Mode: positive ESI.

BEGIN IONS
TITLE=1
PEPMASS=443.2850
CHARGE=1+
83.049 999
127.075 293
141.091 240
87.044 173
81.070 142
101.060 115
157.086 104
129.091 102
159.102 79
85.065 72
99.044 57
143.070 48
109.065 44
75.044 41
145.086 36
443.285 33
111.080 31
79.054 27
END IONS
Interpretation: By mass alone: 159.102 C8H15O3+, 157.086 C8H13O3+, 141.091 C8H13O2+, 129.091 C7H13O2+, 127.075 C7H11O2+, 101.060 C5H9O2+, 99.044 C5H7O2+, 87.044 C4H7O2+, 85.065 C5H9O+, 83.049 C5H7O+, 81.070 C6H9+. Formula: undetermined. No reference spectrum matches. Eluted at 284 s.

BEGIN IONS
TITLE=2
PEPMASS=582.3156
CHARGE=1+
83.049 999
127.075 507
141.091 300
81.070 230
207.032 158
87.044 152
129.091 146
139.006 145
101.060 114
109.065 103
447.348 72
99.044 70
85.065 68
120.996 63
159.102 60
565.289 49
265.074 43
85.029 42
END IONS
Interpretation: By mass alone: 159.102 C8H15O3+, 141.091 C8H13O2+, 129.091 C7H13O2+, 127.075 C7H11O2+, 109.065 C7H9O+, 101.060 C5H9O2+, 99.044 C5H7O2+, 87.044 C4H7O2+, 85.065 C5H9O+, 83.049 C5H7O+, 81.070 C6H9+. Formula: undetermined. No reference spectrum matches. Eluted at 292 s.

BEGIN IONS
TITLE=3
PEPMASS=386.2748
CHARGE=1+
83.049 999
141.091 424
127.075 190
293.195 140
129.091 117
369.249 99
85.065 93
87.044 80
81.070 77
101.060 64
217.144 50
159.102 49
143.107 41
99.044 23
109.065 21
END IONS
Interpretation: By mass alone: 141.091 C8H13O2+, 129.091 C7H13O2+, 127.075 C7H11O2+, 101.060 C5H9O2+, 87.044 C4H7O2+, 85.065 C5H9O+, 83.049 C5H7O+, 81.070 C6H9+. Formula: undetermined. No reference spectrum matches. Eluted at 282 s.

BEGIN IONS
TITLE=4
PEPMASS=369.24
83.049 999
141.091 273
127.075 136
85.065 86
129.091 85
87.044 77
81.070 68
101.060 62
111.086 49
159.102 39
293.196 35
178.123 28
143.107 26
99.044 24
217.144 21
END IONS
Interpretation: By mass alone: 141.091 C8H13O2+, 129.091 C7H13O2+, 127.075 C7H11O2+, 101.060 C5H9O2+, 87.044 C4H7O2+, 85.065 C5H9O+, 83.049 C5H7O+, 81.070 C6H9+. Formula: undetermined. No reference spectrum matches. Eluted at 283 s.

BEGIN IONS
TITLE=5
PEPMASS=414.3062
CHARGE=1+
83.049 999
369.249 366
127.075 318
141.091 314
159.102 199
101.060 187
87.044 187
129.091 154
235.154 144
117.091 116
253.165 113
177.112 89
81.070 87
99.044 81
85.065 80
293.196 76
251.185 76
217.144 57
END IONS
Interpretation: By mass alone: 159.102 C8H15O3+, 141.091 C8H13O2+, 129.091 C7H13O2+, 127.075 C7H11O2+, 117.091 C6H13O2+, 101.060 C5H9O2+, 99.044 C5H7O2+, 87.044 C4H7O2+, 85.065 C5H9O+, 83.049 C5H7O+, 81.070 C6H9+. Formula: undetermined. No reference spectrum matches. Eluted at 294 s.

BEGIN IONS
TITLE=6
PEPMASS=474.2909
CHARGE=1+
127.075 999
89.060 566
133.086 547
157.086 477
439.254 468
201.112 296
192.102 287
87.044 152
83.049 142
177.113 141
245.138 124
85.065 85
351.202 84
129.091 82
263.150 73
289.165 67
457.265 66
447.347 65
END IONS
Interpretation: By mass alone: 157.086 C8H13O3+, 133.086 C6H13O3+, 129.091 C7H13O2+, 127.075 C7H11O2+, 89.060 C4H9O2+, 87.044 C4H7O2+, 85.065 C5H9O+, 83.049 C5H7O+. Formula: undetermined. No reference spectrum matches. Eluted at 294 s.

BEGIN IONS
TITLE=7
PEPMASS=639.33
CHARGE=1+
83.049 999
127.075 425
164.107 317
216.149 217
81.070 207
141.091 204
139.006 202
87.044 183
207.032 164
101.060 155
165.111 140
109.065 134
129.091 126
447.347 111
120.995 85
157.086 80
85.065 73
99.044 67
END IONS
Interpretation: By mass alone: 164.107 C10H14NO+, 157.086 C8H13O3+, 141.091 C8H13O2+, 129.091 C7H13O2+, 127.075 C7H11O2+, 109.065 C7H9O+, 101.060 C5H9O2+, 99.044 C5H7O2+, 87.044 C4H7O2+, 85.065 C5H9O+, 83.049 C5H7O+, 81.070 C6H9+. Formula: undetermined. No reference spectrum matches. Eluted at 291 s.

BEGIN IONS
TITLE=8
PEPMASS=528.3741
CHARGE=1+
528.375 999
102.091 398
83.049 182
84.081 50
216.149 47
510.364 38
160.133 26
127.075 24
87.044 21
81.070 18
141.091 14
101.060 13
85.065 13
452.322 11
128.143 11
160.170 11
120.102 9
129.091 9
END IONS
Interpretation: By mass alone: 160.133 C8H18NO2+, 127.075 C7H11O2+, 102.091 C5H12NO+, 87.044 C4H7O2+, 84.081 C5H10N+, 83.049 C5H7O+. Formula: undetermined. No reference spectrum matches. Eluted at 285 s.

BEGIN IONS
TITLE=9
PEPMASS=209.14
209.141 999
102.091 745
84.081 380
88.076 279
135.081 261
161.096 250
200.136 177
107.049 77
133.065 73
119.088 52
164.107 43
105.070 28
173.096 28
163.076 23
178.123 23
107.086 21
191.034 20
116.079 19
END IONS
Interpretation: By mass alone: 164.107 C10H14NO+, 135.081 C9H11O+, 102.091 C5H12NO+, 88.076 C4H10NO+, 84.081 C5H10N+. Formula: undetermined. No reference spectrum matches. Eluted at 286 s.

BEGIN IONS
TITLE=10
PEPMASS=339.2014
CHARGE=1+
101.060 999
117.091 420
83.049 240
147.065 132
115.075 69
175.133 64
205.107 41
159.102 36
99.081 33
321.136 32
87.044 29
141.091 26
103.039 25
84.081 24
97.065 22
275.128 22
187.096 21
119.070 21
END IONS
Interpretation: By mass alone: 147.065 C6H11O4+, 117.091 C6H13O2+, 115.075 C6H11O2+, 101.060 C5H9O2+, 83.049 C5H7O+. Formula: undetermined. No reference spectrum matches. Eluted at 283 s.

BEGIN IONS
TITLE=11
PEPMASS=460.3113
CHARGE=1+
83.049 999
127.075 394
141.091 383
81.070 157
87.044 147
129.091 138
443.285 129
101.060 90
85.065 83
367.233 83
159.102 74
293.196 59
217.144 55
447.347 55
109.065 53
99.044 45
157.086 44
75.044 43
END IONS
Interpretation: By mass alone: 159.102 C8H15O3+, 141.091 C8H13O2+, 129.091 C7H13O2+, 127.075 C7H11O2+, 109.065 C7H9O+, 101.060 C5H9O2+, 87.044 C4H7O2+, 85.065 C5H9O+, 83.049 C5H7O+, 81.070 C6H9+. Formula: undetermined. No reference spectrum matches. Eluted at 281 s.

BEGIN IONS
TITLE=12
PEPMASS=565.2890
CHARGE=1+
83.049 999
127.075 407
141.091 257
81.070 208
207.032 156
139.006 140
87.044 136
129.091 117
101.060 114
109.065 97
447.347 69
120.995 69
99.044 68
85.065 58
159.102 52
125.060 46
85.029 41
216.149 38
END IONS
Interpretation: By mass alone: 159.102 C8H15O3+, 141.091 C8H13O2+, 129.091 C7H13O2+, 127.075 C7H11O2+, 109.065 C7H9O+, 101.060 C5H9O2+, 99.044 C5H7O2+, 87.044 C4H7O2+, 85.065 C5H9O+, 83.049 C5H7O+, 81.070 C6H9+. Formula: undetermined. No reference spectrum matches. Eluted at 290 s.

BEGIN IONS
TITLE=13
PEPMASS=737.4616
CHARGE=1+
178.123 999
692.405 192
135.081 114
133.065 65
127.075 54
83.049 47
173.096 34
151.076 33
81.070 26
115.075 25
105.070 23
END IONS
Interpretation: By mass alone: 135.081 C9H11O+, 127.075 C7H11O2+. Formula: undetermined. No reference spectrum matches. Eluted at 284 s.

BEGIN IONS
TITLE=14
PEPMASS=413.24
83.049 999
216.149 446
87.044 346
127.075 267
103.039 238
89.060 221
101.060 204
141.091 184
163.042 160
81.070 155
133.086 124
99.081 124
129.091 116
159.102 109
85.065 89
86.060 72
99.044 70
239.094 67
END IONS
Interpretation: By mass alone: 159.102 C8H15O3+, 141.091 C8H13O2+, 133.086 C6H13O3+, 129.091 C7H13O2+, 127.075 C7H11O2+, 103.039 C4H7O3+, 101.060 C5H9O2+, 99.081 C6H11O+, 99.044 C5H7O2+, 89.060 C4H9O2+, 87.044 C4H7O2+, 86.060 C4H8NO+, 85.065 C5H9O+, 83.049 C5H7O+, 81.070 C6H9+. Formula: undetermined. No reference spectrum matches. Eluted at 291 s.

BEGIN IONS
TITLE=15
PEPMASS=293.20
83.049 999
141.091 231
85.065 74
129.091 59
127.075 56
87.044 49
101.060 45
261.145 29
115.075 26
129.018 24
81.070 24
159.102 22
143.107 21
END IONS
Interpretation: By mass alone: 129.091 C7H13O2+, 85.065 C5H9O+, 83.049 C5H7O+. Formula: undetermined. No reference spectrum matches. Eluted at 283 s.

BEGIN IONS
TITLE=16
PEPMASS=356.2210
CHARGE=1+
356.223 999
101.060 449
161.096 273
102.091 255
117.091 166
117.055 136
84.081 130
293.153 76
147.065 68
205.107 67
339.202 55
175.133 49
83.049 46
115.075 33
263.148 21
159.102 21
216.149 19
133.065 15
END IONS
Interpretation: By mass alone: 147.065 C6H11O4+, 117.091 C6H13O2+, 117.055 C5H9O3+, 115.075 C6H11O2+, 102.091 C5H12NO+, 101.060 C5H9O2+, 84.081 C5H10N+, 83.049 C5H7O+. Formula: undetermined. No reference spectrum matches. Eluted at 287 s.

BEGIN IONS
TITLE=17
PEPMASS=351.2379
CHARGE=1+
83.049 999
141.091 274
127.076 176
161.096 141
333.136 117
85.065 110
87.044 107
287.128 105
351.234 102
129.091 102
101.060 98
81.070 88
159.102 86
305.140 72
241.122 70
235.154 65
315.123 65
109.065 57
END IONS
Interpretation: By mass alone: 159.102 C8H15O3+, 141.091 C8H13O2+, 129.091 C7H13O2+, 127.076 C7H11O2+, 109.065 C7H9O+, 101.060 C5H9O2+, 87.044 C4H7O2+, 85.065 C5H9O+, 83.049 C5H7O+, 81.070 C6H9+. Formula: undetermined. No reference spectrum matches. Eluted at 293 s.

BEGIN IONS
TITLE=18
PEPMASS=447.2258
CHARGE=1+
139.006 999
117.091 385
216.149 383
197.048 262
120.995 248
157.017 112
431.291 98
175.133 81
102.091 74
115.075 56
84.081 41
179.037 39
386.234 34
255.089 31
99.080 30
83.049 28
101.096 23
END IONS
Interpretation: By mass alone: 117.091 C6H13O2+, 115.075 C6H11O2+, 102.091 C5H12NO+. Formula: undetermined. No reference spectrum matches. Eluted at 284 s.

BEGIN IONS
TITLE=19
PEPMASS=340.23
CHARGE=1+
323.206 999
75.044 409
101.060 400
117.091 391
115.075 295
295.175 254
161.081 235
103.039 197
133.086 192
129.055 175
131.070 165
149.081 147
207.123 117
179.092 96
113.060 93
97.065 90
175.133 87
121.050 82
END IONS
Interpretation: By mass alone: 133.086 C6H13O3+, 131.070 C6H11O3+, 129.055 C6H9O3+, 121.050 C4H9O4+, 117.091 C6H13O2+, 115.075 C6H11O2+, 113.060 C6H9O2+, 103.039 C4H7O3+, 101.060 C5H9O2+, 97.065 C6H9O+, 75.044 C3H7O2+. Formula: undetermined. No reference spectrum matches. Eluted at 282 s.

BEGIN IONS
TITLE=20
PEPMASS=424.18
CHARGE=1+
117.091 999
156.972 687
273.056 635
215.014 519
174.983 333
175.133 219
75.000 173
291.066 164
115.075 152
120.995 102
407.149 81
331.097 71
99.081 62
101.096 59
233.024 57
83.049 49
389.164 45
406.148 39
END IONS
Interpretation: By mass alone: 117.091 C6H13O2+, 115.075 C6H11O2+, 101.096 C6H13O+, 99.081 C6H11O+. Formula: undetermined. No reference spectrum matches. Eluted at 295 s.

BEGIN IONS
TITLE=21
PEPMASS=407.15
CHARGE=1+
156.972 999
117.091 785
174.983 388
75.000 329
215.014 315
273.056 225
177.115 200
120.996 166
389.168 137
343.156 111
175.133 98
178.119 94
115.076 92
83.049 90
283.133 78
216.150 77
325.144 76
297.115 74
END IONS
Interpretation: By mass alone: 117.091 C6H13O2+, 115.076 C6H11O2+, 83.049 C5H7O+. Formula: undetermined. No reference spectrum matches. Eluted at 295 s.

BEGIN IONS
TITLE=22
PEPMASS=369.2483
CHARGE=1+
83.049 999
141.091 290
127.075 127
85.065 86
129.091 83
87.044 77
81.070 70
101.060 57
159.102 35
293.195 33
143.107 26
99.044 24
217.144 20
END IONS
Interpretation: By mass alone: 141.091 C8H13O2+, 129.091 C7H13O2+, 127.075 C7H11O2+, 101.060 C5H9O2+, 87.044 C4H7O2+, 85.065 C5H9O+, 83.049 C5H7O+, 81.070 C6H9+. Formula: undetermined. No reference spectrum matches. Eluted at 280 s.

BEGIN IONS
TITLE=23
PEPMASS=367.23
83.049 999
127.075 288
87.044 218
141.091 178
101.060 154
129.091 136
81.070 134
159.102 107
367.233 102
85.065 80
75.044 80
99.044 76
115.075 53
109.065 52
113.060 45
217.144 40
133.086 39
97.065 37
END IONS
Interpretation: By mass alone: 159.102 C8H15O3+, 141.091 C8H13O2+, 129.091 C7H13O2+, 127.075 C7H11O2+, 115.075 C6H11O2+, 109.065 C7H9O+, 101.060 C5H9O2+, 99.044 C5H7O2+, 87.044 C4H7O2+, 85.065 C5H9O+, 83.049 C5H7O+, 81.070 C6H9+, 75.044 C3H7O2+. Formula: undetermined. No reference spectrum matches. Eluted at 281 s.

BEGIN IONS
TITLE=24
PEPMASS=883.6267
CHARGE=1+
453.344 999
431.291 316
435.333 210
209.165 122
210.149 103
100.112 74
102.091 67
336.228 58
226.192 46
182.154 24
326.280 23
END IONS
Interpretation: By mass alone: 102.091 C5H12NO+, 100.112 C6H14N+. Formula: undetermined. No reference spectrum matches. Eluted at 287 s.

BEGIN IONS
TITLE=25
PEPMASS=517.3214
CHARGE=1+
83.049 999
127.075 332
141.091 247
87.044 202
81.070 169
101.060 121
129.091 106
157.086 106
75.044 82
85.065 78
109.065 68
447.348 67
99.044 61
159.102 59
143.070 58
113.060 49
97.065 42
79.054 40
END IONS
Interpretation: By mass alone: 159.102 C8H15O3+, 157.086 C8H13O3+, 143.070 C7H11O3+, 141.091 C8H13O2+, 129.091 C7H13O2+, 127.075 C7H11O2+, 109.065 C7H9O+, 101.060 C5H9O2+, 99.044 C5H7O2+, 87.044 C4H7O2+, 85.065 C5H9O+, 83.049 C5H7O+, 81.070 C6H9+, 75.044 C3H7O2+. Formula: undetermined. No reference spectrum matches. Eluted at 280 s.

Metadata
Source given for the study: environmental samples
Acquired on: Q Exactive
Preparation in this study: Dissolved organic matter extracted by solid phase extraction (PPL); untargeted LC-MS/MS on a Q Exactive.
Material: coral reef dissolved organic matter (PPL extract)
Setting: coral reef incubation experiment
Extract: solid phase extraction PPL
Dataset: Coral reef DOM - REACTOME Hawaii 2017
Keywords: Coral, Incubation, Marine DOM
